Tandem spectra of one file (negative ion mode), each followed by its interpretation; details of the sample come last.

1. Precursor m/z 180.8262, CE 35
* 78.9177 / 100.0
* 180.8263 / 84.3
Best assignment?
Reads as inorganic or metal-containing ion. Retention time: 9.0 min.

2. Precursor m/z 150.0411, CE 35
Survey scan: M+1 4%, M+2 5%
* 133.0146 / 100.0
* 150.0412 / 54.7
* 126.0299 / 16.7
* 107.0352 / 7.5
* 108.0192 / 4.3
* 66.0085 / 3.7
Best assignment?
Mass differences fit NH3 to 133.0146. Fragments with one fitting formula: 107.0352 C3H7O4-. Formula: undetermined. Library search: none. Retention time: 8.8 min.

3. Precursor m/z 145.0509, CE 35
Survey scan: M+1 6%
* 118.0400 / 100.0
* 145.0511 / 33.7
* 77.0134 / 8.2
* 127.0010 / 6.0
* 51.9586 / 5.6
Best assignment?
Ion formula probably C6H9O4-. Some main peaks are unassigned, so the spectrum may be mixed. Retention time: 9.0 min.

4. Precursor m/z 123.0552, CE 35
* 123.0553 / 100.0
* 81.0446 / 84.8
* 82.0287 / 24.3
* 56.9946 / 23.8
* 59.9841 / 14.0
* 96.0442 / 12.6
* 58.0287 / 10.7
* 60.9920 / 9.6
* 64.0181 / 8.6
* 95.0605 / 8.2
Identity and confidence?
Mass differences fit C2H2O to 81.0446. Formula: undetermined. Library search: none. The spectrum may be mixed. Retention time: 8.9 min.

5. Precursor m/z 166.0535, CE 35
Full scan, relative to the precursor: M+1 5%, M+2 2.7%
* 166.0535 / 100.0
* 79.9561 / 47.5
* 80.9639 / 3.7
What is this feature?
Reads as inorganic or metal-containing ion. This scan alone may not settle the call. Retention time: 8.4 min.

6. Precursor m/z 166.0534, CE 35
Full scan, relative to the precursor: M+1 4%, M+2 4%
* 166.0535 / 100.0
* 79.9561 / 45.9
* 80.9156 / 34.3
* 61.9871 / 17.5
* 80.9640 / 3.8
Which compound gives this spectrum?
Reads as inorganic or metal-containing ion. Retention time: 8.9 min.

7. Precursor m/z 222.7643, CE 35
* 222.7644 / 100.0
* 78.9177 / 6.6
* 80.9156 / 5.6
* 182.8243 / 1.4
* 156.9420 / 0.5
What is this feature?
Reads as inorganic or metal-containing ion. Retention time: 9.0 min.

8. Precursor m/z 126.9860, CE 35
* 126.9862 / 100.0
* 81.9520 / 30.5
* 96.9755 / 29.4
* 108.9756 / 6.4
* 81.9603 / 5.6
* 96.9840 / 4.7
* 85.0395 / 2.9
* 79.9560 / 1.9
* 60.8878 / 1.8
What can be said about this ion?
Reads as inorganic or metal-containing ion. Retention time: 8.1 min.

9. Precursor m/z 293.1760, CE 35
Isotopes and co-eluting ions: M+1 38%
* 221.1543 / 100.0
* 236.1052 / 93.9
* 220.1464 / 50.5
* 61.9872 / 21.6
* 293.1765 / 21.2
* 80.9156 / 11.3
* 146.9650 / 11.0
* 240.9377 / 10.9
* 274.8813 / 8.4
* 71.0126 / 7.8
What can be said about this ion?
Composition C17H25O4-; not identified further. This scan alone may not settle the call. Retention time: 8.8 min.
Annotated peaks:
m/z 293.1765 precursor
m/z 236.1052 C13H16O4-•
m/z 221.1543 C14H21O2-

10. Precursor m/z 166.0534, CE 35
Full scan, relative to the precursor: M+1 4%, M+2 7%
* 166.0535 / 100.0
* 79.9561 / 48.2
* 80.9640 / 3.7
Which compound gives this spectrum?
Reads as inorganic or metal-containing ion. This scan alone may not settle the call. Retention time: 8.6 min.

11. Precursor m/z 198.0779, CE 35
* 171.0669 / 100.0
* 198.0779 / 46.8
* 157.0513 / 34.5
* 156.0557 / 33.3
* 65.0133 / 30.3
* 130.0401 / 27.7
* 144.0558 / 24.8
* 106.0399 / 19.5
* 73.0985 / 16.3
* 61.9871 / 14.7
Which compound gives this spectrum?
Composition C10H8N5-; not identified further. This scan alone may not settle the call. Retention time: 8.3 min.

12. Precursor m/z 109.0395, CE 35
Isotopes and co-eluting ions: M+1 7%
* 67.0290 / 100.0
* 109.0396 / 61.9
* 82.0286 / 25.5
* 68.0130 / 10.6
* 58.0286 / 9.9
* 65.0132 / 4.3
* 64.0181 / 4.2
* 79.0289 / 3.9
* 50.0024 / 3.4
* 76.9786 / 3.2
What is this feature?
Mass differences fit HCN to 82.0286, C2H2O to 67.0290. Formula: undetermined. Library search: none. Retention time: 8.4 min.

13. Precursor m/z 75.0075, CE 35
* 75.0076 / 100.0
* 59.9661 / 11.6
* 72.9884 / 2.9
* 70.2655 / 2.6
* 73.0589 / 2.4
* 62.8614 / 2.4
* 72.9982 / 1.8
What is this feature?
Reads as inorganic or metal-containing ion. This scan alone may not settle the call. Retention time: 8.9 min.

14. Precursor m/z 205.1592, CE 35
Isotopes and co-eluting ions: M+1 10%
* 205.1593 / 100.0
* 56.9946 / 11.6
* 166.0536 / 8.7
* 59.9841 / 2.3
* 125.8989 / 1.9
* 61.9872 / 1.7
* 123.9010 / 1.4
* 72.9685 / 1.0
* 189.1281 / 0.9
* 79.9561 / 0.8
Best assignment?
Ion formula probably C14H21O-. This scan alone may not settle the call. Retention time: 8.6 min.

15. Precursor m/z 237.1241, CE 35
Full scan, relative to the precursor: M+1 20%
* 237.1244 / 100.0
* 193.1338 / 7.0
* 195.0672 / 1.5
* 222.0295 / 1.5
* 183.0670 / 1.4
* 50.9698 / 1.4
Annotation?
Reads as inorganic or metal-containing ion. This scan alone may not settle the call. Retention time: 8.8 min.

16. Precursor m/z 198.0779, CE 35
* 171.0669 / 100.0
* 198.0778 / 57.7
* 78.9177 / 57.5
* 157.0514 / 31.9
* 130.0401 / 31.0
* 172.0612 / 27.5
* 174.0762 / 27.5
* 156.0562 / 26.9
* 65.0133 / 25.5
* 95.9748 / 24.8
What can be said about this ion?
Mass differences fit HCN to 171.0669. Fragments with one fitting formula: 171.0669 C8H11O4-, 157.0514 C7H9O4-. Formula: undetermined. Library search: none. Retention time: 8.9 min.

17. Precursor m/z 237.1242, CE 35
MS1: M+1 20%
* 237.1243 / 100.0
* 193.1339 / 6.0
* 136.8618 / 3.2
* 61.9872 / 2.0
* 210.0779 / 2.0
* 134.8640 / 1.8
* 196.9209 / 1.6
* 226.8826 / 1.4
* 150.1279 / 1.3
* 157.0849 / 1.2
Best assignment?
Reads as inorganic or metal-containing ion. This scan alone may not settle the call. Retention time: 8.3 min.

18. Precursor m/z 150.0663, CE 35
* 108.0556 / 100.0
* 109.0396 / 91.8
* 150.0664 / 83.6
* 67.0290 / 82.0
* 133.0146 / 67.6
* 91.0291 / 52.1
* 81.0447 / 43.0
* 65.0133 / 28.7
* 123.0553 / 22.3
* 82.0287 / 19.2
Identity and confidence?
Mass differences fit HCN to 123.0553, C2H2O to 108.0556. Formula: undetermined. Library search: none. Retention time: 8.5 min.

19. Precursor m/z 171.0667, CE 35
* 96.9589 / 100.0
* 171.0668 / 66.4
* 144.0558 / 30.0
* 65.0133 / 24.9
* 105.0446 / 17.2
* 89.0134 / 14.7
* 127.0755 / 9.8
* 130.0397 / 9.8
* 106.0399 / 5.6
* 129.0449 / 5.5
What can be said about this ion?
Ion formula probably C9H7N4-. The call may need more than this one scan. Retention time: 8.2 min.

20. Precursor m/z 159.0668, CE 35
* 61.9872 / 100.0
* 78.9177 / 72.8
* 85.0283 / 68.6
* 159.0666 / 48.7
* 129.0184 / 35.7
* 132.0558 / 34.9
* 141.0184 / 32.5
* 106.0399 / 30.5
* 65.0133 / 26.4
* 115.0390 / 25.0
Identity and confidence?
Ion formula probably C8H7N4-. This scan alone may not settle the call. Some main peaks are unassigned, so the spectrum may be mixed. The spectrum may be mixed. Retention time: 8.3 min.

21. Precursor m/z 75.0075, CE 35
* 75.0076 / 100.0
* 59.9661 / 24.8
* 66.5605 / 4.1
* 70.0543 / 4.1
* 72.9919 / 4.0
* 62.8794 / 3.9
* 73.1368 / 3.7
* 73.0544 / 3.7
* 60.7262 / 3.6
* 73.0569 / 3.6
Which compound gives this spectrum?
Reads as inorganic or metal-containing ion. This scan alone may not settle the call. Retention time: 8.3 min.

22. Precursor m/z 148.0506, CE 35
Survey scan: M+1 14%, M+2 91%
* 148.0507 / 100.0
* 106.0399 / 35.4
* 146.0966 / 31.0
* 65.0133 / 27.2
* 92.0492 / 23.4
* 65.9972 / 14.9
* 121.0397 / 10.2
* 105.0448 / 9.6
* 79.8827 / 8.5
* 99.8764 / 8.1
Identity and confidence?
Mass differences fit HCN to 121.0397, C2H2O to 106.0399, HNCO to 105.0448. Formula: undetermined. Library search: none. Retention time: 9.0 min.

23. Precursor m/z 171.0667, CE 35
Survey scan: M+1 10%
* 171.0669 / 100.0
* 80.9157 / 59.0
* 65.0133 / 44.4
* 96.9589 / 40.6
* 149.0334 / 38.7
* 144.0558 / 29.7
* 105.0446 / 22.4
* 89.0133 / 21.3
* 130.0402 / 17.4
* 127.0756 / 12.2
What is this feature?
Ion formula probably C9H7N4-. Another ion of the same compound would help confirm this. Retention time: 8.9 min.

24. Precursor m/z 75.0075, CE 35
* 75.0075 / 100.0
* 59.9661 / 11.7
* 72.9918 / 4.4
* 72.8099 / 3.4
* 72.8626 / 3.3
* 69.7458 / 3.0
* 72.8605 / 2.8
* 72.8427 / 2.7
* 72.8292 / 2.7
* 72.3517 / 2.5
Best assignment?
Reads as inorganic or metal-containing ion. This scan alone may not settle the call. Retention time: 8.7 min.

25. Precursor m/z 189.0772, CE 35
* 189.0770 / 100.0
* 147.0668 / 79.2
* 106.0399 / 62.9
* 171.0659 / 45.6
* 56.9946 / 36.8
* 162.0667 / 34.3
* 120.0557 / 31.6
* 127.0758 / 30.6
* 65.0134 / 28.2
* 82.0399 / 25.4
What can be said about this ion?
Mass differences fit HCN to 162.0667, C2H2O to 147.0668. Fragments with one fitting formula: 147.0668 C6H11O4-. Formula: undetermined. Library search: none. Retention time: 9.1 min.

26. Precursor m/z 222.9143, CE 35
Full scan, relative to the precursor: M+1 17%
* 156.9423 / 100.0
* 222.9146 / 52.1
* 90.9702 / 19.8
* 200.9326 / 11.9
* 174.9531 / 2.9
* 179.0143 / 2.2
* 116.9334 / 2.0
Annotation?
Reads as inorganic or metal-containing ion. Retention time: 8.5 min.

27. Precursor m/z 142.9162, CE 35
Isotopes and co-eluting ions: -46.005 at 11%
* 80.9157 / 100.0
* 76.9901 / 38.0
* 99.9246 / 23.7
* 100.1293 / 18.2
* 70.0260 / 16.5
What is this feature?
Reads as inorganic or metal-containing ion. This scan alone may not settle the call. Retention time: 8.9 min.

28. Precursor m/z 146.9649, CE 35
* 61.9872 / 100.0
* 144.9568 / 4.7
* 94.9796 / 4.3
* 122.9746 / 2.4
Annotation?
Reads as inorganic or metal-containing ion. This scan alone may not settle the call. Retention time: 8.3 min.

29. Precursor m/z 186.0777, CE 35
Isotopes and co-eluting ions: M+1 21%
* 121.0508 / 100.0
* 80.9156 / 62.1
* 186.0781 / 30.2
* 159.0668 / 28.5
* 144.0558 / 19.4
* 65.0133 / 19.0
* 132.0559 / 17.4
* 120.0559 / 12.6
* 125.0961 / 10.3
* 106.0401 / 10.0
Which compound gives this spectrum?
Ion formula probably C9H8N5-. The call may need more than this one scan. Retention time: 9.1 min.

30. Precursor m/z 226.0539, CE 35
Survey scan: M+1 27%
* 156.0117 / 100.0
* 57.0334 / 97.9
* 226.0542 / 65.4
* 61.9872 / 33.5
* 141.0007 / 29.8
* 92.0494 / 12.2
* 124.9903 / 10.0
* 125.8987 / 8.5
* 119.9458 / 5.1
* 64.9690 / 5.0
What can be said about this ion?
Ion formula probably C10H12NO3S-. Retention time: 8.2 min.

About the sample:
MS platform: Q Exactive
Study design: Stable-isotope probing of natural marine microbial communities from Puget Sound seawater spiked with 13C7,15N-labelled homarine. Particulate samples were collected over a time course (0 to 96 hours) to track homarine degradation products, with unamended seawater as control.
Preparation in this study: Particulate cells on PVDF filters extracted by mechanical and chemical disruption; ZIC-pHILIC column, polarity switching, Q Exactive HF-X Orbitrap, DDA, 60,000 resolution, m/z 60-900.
Dose: 90 nM
Treatment: 13C7,15N-labelled homarine
Setting: Puget Sound seawater, 8 m depth, summer
Material: marine particulate matter on filter
Latitude and longitude as deposited: 48.15 N, 123.01 W
Method: HILIC negative mode DDA
Time: 24 hours
Study: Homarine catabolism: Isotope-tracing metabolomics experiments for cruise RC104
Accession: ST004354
